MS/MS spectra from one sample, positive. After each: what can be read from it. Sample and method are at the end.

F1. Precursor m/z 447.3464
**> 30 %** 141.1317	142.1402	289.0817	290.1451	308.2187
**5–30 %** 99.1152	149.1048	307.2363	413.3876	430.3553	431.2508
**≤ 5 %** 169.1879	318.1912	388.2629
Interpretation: Ion formula probably C28H47O4+. A better scan would help confirm this. Some main peaks are unassigned, so the spectrum may be mixed. Observed at 1547 s.

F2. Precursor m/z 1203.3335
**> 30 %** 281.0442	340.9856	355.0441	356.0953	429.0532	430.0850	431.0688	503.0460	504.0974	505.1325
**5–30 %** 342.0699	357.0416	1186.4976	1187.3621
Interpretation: Reads as siloxane background ion. A better scan would help confirm this. Observed at 1549 s.

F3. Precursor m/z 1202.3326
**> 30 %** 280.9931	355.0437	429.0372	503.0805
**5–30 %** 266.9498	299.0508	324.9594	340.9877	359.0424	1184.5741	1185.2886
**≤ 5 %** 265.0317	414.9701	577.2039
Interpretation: Reads as siloxane background ion. A better scan would help confirm this. Observed at 1551 s.

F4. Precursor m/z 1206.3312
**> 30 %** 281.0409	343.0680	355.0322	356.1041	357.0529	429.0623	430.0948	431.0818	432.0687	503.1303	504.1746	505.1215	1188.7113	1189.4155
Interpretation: Reads as siloxane background ion. A better scan would help confirm this. Observed at 1552 s.

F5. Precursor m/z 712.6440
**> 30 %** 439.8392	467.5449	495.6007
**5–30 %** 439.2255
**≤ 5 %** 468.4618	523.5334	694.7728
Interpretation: The ion is C43H86NO6+. A better scan would help confirm this. Some main peaks are unassigned, so the spectrum may be mixed. Observed at 1556 s.

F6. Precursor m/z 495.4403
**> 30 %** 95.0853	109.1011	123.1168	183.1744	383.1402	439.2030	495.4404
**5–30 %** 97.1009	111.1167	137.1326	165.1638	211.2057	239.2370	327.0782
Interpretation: Ion formula probably C31H59O4+. Observed at 1559 s.
Peak assignments: m/z 495.4404 C31H59O4+ (precursor); m/z 239.2370 C16H31O+; m/z 211.2057 C14H27O+; m/z 183.1744 C12H23O+; m/z 165.1638 C12H21+; m/z 137.1326 C10H17+; m/z 123.1168 C9H15+; m/z 111.1167 C8H15+; m/z 109.1011 C8H13+; m/z 97.1009 C7H13+; m/z 95.0853 C7H11+

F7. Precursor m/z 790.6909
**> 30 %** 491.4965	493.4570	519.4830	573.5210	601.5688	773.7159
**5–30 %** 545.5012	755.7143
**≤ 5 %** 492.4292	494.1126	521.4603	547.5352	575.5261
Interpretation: The ion is C49H92NO6+. A better scan would help confirm this. Observed at 1567 s.

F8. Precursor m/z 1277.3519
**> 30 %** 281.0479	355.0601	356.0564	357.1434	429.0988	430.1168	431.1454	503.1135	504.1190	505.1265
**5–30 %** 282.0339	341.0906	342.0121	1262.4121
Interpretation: Reads as siloxane background ion. A better scan would help confirm this. Observed at 1570 s.

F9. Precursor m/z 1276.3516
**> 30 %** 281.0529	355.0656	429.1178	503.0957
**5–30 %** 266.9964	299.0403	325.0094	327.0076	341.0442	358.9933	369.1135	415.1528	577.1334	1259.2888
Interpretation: Reads as siloxane background ion. A better scan would help confirm this. Observed at 1570 s.

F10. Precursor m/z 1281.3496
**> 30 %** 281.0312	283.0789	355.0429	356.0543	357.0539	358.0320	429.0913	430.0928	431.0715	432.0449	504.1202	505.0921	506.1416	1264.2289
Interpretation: Reads as siloxane background ion. A better scan would help confirm this. Observed at 1572 s.

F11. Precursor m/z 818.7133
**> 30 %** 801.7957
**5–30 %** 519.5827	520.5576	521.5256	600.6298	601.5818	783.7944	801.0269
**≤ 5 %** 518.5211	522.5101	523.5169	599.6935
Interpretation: Ion formula probably C51H94NO6+. What was isolated is the M+2 isotope of that ion. Observed at 1574 s.

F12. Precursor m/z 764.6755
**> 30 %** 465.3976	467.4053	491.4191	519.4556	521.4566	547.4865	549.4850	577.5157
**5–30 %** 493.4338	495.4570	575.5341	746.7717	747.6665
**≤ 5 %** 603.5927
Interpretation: The ion is C47H90NO6+. Observed at 1575 s.

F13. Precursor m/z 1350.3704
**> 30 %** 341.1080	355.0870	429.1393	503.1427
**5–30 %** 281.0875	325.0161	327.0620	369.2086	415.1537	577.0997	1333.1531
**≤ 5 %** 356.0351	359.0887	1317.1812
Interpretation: Reads as siloxane background ion. A better scan would help confirm this. Observed at 1586 s.

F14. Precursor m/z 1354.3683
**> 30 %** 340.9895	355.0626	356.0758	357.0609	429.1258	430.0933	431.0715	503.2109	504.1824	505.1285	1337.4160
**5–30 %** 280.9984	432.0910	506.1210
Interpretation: Reads as siloxane background ion. A better scan would help confirm this. Observed at 1587 s.

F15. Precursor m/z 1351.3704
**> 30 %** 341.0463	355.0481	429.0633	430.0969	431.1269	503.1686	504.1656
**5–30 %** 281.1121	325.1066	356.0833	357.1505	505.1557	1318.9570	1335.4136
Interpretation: Reads as siloxane background ion. A better scan would help confirm this. Observed at 1593 s.

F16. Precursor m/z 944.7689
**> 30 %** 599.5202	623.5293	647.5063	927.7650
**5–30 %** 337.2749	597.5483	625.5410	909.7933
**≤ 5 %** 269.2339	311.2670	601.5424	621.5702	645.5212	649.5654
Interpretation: The ion is C61H102NO6+. A better scan would help confirm this. Observed at 1593 s.
Peak assignments: m/z 927.7650 C61H101NO5+•; m/z 625.5410 C38H73O6+; m/z 623.5293 C41H69NO3+•; m/z 599.5202 C43H67O+; m/z 337.2749 C21H37O3+

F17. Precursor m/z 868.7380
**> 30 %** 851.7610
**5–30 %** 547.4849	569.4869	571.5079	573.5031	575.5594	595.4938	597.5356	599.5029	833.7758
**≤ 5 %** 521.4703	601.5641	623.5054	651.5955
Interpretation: The ion is C55H98NO6+. Some main peaks are unassigned, so the spectrum may be mixed. Observed at 1594 s.

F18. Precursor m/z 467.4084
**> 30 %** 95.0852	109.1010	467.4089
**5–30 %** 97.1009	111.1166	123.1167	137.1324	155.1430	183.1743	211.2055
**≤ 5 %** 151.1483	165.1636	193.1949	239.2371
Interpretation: Ion formula probably C29H55O4+. Class: Glycerolipids. Observed at 1598 s.
Peak assignments: m/z 467.4089 C29H55O4+ (precursor); m/z 239.2371 C16H31O+; m/z 211.2055 C14H27O+; m/z 183.1743 C12H23O+; m/z 165.1636 C12H21+; m/z 155.1430 C10H19O+; m/z 137.1324 C10H17+; m/z 123.1167 C9H15+; m/z 111.1166 C8H15+; m/z 109.1010 C8H13+; m/z 97.1009 C7H13+; m/z 95.0852 C7H11+

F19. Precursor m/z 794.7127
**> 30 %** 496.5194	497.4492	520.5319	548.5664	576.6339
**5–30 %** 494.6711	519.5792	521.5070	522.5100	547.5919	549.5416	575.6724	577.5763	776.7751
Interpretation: Ion formula probably C49H94NO6+. What was isolated is the M+2 isotope of that ion. Observed at 1601 s.

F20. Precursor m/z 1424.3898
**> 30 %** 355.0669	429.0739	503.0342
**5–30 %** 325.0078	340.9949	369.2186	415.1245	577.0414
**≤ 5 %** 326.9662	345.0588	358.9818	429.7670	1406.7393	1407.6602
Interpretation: Reads as siloxane background ion. A better scan would help confirm this. Observed at 1602 s.

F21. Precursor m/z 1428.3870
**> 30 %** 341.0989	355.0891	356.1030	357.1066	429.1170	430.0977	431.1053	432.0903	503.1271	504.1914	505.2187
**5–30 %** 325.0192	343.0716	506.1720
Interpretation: Reads as siloxane background ion. A better scan would help confirm this. Observed at 1603 s.

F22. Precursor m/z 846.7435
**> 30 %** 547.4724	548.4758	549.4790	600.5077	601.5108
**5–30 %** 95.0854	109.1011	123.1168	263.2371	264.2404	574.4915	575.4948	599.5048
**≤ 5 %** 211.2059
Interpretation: The ion is C53H98NO6+. What was isolated is the M+2 isotope of that ion. Observed at 1607 s.

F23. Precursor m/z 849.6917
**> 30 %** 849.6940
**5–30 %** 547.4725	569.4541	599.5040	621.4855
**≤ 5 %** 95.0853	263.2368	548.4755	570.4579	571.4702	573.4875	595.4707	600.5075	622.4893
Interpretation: Ion formula probably C53H94NaO6+. Observed at 1609 s.
Peak assignments: m/z 849.6940 C53H94NaO6+ (precursor); m/z 621.4855 C39H66NaO4+; m/z 599.5040 C39H67O4+; m/z 547.4725 C35H63O4+; m/z 263.2368 C18H31O+; m/z 95.0853 C7H11+

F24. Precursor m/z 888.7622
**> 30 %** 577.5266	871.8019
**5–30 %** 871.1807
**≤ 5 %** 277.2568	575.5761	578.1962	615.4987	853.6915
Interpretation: The ion is C55H102NO7+. A better scan would help confirm this. Observed at 1611 s.

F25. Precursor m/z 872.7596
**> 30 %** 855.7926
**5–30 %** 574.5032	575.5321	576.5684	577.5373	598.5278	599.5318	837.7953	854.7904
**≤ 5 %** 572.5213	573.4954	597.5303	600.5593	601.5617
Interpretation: The ion is C55H100NO6+. What was isolated is the M+2 isotope of that ion. Observed at 1620 s.

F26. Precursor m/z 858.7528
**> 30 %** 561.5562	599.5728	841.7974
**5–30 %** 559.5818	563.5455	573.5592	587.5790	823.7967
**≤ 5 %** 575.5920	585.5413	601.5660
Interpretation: Ion formula probably C54H100NO6+. A better scan would help confirm this. Some main peaks are unassigned, so the spectrum may be mixed. Observed at 1623 s.

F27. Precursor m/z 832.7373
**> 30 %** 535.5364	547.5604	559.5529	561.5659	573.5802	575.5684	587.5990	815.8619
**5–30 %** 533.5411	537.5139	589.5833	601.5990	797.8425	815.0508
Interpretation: Ion formula probably C52H98NO6+. A better scan would help confirm this. Observed at 1625 s.

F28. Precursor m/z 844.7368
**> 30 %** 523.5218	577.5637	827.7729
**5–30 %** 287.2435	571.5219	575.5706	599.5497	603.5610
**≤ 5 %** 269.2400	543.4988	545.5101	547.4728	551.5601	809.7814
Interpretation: Ion formula probably C53H98NO6+. Observed at 1626 s.
Peak assignments: m/z 523.5218 C38H67+

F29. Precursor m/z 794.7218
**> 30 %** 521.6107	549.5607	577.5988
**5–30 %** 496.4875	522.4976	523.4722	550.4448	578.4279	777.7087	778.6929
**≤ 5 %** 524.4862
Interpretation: Ion formula probably C49H96NO6+. Observed at 1629 s.

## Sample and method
Organism: Homo sapiens
MS platform: LTQ Velos ETD
Material: blood plasma
Method: LC-MS/MS lipidomics positive mode
Clinical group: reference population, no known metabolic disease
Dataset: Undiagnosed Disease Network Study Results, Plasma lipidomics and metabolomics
